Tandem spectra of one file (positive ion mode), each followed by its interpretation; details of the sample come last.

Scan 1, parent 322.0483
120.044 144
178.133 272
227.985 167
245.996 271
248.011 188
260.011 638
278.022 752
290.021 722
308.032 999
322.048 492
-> Mass differences fit CH4O to 290.021. Formula candidates: C13H12N3O5S+ (86% of fragment height). Top candidate: [M+H]+ of C13H11N3O5S. Under C13H12N3O5S+: main product ions: 308.032 C12H10N3O5S+, 290.021 C12H8N3O4S+, 278.022 C11H8N3O4S+, 260.011 C11H6N3O3S+, 248.011 C10H6N3O3S+, 120.044 C7H6NO+. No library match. RT 3.9 min.

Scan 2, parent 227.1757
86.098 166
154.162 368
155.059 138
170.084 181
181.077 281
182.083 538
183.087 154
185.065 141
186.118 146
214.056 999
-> Composition C12H23N2O2+; not identified further. A better scan would help confirm this. Much of the strong signal is not assigned to this ion. RT 3.9 min.

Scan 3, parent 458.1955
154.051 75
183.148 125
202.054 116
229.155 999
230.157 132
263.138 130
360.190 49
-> Best ion formula, uncertain: C20H32N3O7S+. Confidence 0.60. RT 4.0 min.
Assigned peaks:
  360.190 C19H26N3O4+
  263.138 C14H19N2O3+
  229.155 C11H21N2O3+
  202.054 C8H12NO3S+
  183.148 C10H19N2O+
  154.051 C7H8NO3+

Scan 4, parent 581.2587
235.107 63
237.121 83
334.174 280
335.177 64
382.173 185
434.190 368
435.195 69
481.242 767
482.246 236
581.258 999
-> Ion C28H38N4NaO8+, likely [M+Na]+ of C28H38N4O8; structure open. This ion alone may not settle the call. Confidence 0.89. RT 4.0 min.

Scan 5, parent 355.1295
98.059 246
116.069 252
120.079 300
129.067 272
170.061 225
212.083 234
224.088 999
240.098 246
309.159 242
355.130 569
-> Ion C14H24N2NaO5S+, likely [M+Na]+ of C14H24N2O5S; structure open. Class: Carboxylic acids and derivatives. This ion alone may not settle the call. Confidence 0.87. RT 4.2 min.
Assigned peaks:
  355.130 C14H24N2NaO5S+ (precursor)
  224.088 C9H15NNaO4+

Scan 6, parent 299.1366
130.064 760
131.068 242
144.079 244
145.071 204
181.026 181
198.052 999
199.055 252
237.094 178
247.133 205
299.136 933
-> Best ion formula, uncertain: C15H20N2NaO3+. This ion alone may not settle the call. Confidence 0.77. RT 4.2 min.
Assigned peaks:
  299.136 C15H20N2NaO3+ (precursor)
  198.052 C10H9NNaO2+
  181.026 C10H6NaO2+
  144.079 C8H11NNa+

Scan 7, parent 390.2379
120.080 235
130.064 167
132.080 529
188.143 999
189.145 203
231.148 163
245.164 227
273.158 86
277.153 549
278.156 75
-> Best ion formula, uncertain: C21H32N3O4+. Confidence 0.78. RT 4.3 min.
Assigned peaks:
  277.153 C15H21N2O3+
  273.158 C16H21N2O2+
  245.164 C15H21N2O+
  231.148 C14H19N2O+
  188.143 C13H18N+
  132.080 C9H10N+
  130.064 C9H8N+
  120.080 C8H10N+

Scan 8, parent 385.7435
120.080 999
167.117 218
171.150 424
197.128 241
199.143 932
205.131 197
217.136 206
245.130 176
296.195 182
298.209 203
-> No formula scored well. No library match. RT 4.3 min.

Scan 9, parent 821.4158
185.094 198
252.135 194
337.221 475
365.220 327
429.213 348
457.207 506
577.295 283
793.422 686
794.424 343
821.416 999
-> Ion C41H57N8O10+, likely [M+H]+ of C41H56N8O10; structure open. Confidence 0.78. RT 4.5 min.
Assigned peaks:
  821.416 C41H57N8O10+ (precursor)
  793.422 C40H57N8O9+
  252.135 C12H18N3O3+

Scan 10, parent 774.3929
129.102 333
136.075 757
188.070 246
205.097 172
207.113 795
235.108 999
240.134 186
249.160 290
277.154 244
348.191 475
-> No formula scored well. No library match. RT 4.6 min.

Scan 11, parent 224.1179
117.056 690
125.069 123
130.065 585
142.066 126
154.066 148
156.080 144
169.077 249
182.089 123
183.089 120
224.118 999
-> Best ion formula, uncertain: C14H14N3+. RT 4.6 min.

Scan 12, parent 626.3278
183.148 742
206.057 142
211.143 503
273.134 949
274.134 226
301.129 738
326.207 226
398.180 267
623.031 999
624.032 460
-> Ion C31H44N7O7+, likely [M+H]+ of C31H43N7O7; structure open. Confidence 0.93. RT 4.7 min.
Assigned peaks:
  211.143 C11H19N2O2+
  206.057 C9H8N3O3+
  183.148 C10H19N2O+

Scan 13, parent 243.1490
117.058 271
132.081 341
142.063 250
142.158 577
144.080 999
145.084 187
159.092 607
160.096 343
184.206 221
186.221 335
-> Ion C15H19N2O+, likely [M+H]+ of C15H18N2O; structure open. RT 4.8 min.

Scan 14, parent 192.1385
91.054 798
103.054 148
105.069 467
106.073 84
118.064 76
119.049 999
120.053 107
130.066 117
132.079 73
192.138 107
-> Tentatively DEET, CCN(CC)C(=O)c1cccc(C)c1 or a related isomer (C12H17NO, [M+H]+). Class: Benzene and substituted derivatives. Confidence 0.66. RT 4.9 min.
Candidates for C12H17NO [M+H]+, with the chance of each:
  49% DEET, CCN(CC)C(=O)c1cccc(C)c1
  4% N,N-diethyl-2-methylbenzamide, CCN(CC)C(=O)c1ccccc1C
  47% none of these
Assigned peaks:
  192.138 C12H18NO+ (precursor)
  130.066 C9H8N+
  119.049 C8H7O+
  118.064 C8H8N+
  105.069 C8H9+
  103.054 C8H7+
  91.054 C7H7+

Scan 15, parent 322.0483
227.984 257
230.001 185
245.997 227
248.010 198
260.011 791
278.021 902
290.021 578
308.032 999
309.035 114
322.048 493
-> Mass differences fit CH4O to 290.021. Formula candidates: C13H12N3O5S+ (90% of fragment height). Top candidate: [M+H]+ of C13H11N3O5S. Under C13H12N3O5S+: main product ions: 308.032 C12H10N3O5S+, 290.021 C12H8N3O4S+, 278.021 C11H8N3O4S+, 260.011 C11H6N3O3S+, 248.010 C10H6N3O3S+. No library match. RT 5.0 min.

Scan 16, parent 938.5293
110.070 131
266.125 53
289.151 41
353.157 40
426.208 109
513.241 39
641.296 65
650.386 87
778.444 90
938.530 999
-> Ion C42H72N11O13+, likely [M+H]+ of C42H71N11O13; structure open. Class: Polypeptides. Confidence 0.83. RT 5.1 min.
Candidates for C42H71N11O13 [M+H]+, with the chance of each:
  10% CCCCCCCCCCCCCC(=O)NC(CO)C(=O)NCC(=O)NC(C)C(=O)NC(CO)C(=O)NC(Cc1cnc[nH]1)C(=O)NC(CCC(N)=O)C(=O)NC(CCC(N)=O)C(=O)OC (in silico)
  90% none of these
Assigned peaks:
  938.530 C42H72N11O13+ (precursor)
  110.070 C5H8N3+

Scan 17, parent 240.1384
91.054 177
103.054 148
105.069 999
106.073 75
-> Ion C14H19NNaO+, likely [M+Na]+ of C14H19NO; structure open. This ion alone may not settle the call. Confidence 0.85. RT 5.2 min.
Assigned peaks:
  91.054 C7H7+

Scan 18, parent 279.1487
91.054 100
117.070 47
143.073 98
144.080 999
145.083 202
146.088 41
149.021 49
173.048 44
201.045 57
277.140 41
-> [M+H]+ of C18H18N2O, probably N-[2-(1H-indol-3-yl)ethyl]-2-phenylacetamide, O=C(Cc1ccccc1)NCCc1c[nH]c2ccccc12. Class: Indoles and derivatives. Confidence 0.71. RT 5.2 min.
Candidates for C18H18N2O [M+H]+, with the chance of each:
  71% N-[2-(1H-indol-3-yl)ethyl]-2-phenylacetamide, O=C(Cc1ccccc1)NCCc1c[nH]c2ccccc12
  29% none of these
Assigned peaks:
  144.080 C10H10N+ (*CCc1c[nH]c2ccccc12)
  117.070 C9H9+
  91.054 C7H7+ benzyl/tropylium

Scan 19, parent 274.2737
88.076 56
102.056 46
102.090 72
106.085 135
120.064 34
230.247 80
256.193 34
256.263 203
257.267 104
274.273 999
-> Best ion formula, uncertain: C16H36NO2+. RT 5.2 min.

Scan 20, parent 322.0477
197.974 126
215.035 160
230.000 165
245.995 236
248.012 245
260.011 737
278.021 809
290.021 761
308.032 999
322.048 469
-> Mass differences fit CH4O to 290.021. Formula candidates: C14H13NO6P+ (88% of fragment height); C13H12N3O5S+ (94% of fragment height). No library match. RT 5.5 min.

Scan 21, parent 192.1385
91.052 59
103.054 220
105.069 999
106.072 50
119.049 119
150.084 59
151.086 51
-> Composition C12H18NO+; not identified further. A better scan would help confirm this. Confidence 0.98. RT 5.5 min.
Assigned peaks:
  119.049 C8H7O+
  105.069 C8H9+
  103.054 C8H7+

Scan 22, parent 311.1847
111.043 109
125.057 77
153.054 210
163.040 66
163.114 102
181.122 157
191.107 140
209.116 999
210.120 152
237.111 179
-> Ion C17H27O5+, likely [M+H]+ of C17H26O5; structure open. Confidence 0.86. RT 5.6 min.
Assigned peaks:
  237.111 C13H17O4+
  209.116 C12H17O3+
  191.107 C12H15O2+
  181.122 C11H17O2+
  163.040 C9H7O3+
  153.054 C8H9O3+
  111.043 C6H7O2+

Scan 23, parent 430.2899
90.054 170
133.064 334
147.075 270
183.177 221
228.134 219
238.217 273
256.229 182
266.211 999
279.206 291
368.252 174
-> Ion C21H40N3O6+, likely [M+H]+ of C21H39N3O6; structure open. Class: Carboxylic acids and derivatives. A better scan would help confirm this. Confidence 0.84. RT 5.7 min.
Candidates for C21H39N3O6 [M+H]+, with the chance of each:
  13% CCCCCCCCCCCC(=O)NC(C(=O)NCC(=O)NC(C)C(=O)O)C(C)O (in silico)
  87% none of these
Assigned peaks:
  368.252 C19H34N3O4+
  279.206 C16H27N2O2+
  256.229 C15H30NO2+
  238.217 C15H28NO+
  228.134 C10H18N3O3+
  147.075 C5H11N2O3+
  133.064 C9H9O+
  90.054 C3H8NO2+

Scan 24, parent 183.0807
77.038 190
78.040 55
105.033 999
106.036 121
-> [M+H]+ of C13H10O, probably Benzophenone, O=C(c1ccccc1)c1ccccc1. Class: Benzene and substituted derivatives. Confidence 0.85. RT 5.8 min.
Candidates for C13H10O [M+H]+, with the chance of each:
  85% Benzophenone, O=C(c1ccccc1)c1ccccc1
  15% none of these
Assigned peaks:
  105.033 C7H5O+ benzoyl
  77.038 C6H5+ phenyl

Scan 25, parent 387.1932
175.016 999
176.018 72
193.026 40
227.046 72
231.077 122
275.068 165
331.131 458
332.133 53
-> Best ion formula, uncertain: C19H32O6P+. Confidence 0.66. RT 5.8 min.
Candidates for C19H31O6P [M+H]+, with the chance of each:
  18% CC(C)(C)c1ccc(OP2(=O)OCC(CO)(CO)CO2)c(C(C)(C)C)c1 (in silico)
  82% none of these
Assigned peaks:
  331.131 C15H24O6P+
  275.068 C11H16O6P+
  231.077 C10H16O4P+
  227.046 C10H12O4P+
  193.026 C6H10O5P+
  175.016 C6H8O4P+

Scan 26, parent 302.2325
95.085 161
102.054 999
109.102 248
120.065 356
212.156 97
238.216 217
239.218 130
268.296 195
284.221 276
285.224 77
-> Tentatively Thr-C12:0, CCCCCCCCCCCC(=O)NC(C(=O)O)C(C)O or a related isomer (C16H31NO4, [M+H]+). Confidence 0.58. RT 6.0 min.
Candidates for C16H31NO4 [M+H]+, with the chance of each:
  15% Thr-C12:0, CCCCCCCCCCCC(=O)NC(C(=O)O)C(C)O
  85% none of these
Assigned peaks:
  284.221 C16H30NO3+
  238.216 C15H28NO+
  120.065 C4H10NO3+
  109.102 C8H13+
  102.054 C4H8NO2+
  95.085 C7H11+

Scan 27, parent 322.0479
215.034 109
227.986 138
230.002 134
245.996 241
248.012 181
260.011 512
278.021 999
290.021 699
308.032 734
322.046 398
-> Mass differences fit CH4O to 290.021. Formula candidates: C13H12N3O5S+ (91% of fragment height). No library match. RT 6.0 min.

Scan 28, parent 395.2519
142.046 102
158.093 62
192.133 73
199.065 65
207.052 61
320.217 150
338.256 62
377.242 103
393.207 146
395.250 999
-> Best ion formula, uncertain: C19H36N2NaO5+. This ion alone may not settle the call. Confidence 0.80. RT 6.1 min.
Assigned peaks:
  395.250 C19H36N2NaO5+ (precursor)
  377.242 C19H34N2NaO4+
  320.217 C17H31NNaO3+
  158.093 C9H13NNa+
  142.046 C4H9NNaO3+

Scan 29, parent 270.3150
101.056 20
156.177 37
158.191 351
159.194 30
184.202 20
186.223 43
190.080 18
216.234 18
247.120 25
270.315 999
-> Best ion formula, uncertain: C18H40N+. Class: Organonitrogen compounds. Confidence 0.84. RT 6.1 min.
Assigned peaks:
  270.315 C18H40N+ (precursor)
  186.223 C12H28N+
  158.191 C10H24N+

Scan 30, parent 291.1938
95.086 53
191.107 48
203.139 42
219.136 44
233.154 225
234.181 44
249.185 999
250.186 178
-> Composition C18H27O3+; not identified further. A better scan would help confirm this. Confidence 0.95. RT 6.5 min.
Assigned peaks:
  249.185 C16H25O2+
  233.154 C15H21O2+
  219.136 C14H19O2+
  191.107 C12H15O2+
  95.086 C7H11+

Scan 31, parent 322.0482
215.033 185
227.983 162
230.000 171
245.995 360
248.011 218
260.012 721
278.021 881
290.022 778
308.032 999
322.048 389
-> Mass differences fit CH4O to 290.022. Formula candidates: C13H12N3O5S+ (94% of fragment height). Top candidate: [M+H]+ of C13H11N3O5S. Under C13H12N3O5S+: assigned ions: 308.032 C12H10N3O5S+, 290.022 C12H8N3O4S+, 278.021 C11H8N3O4S+, 260.012 C11H6N3O3S+, 248.011 C10H6N3O3S+, 215.033 C12H7O4+. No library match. RT 6.6 min.

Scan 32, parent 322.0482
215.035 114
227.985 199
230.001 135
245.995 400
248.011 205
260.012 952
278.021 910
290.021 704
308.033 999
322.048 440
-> Mass differences fit CH4O to 290.021. Formula candidates: C14H13NO6P+ (91% of fragment height); C15H13ClNO5+ (91% of fragment height). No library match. RT 7.1 min.

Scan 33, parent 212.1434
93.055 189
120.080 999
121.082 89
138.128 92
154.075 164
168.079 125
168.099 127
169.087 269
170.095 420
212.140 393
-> Ion C15H18N+, likely [M+H]+ of C15H17N; structure open. Confidence 0.81. RT 7.2 min.
Assigned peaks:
  170.095 C12H12N+
  120.080 C8H10N+

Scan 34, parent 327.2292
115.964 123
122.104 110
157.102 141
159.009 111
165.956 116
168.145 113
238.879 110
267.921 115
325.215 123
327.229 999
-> Composition C20H32NaO2+; not identified further. This ion alone may not settle the call. RT 7.5 min.

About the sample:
Source given for the study: environmental samples
Acquired on: maXis
Preparation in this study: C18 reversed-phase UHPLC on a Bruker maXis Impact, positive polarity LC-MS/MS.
Setting: cave
Material: bacterial isolate
Project: Cave Bacteria Metabolic Profiling
MassIVE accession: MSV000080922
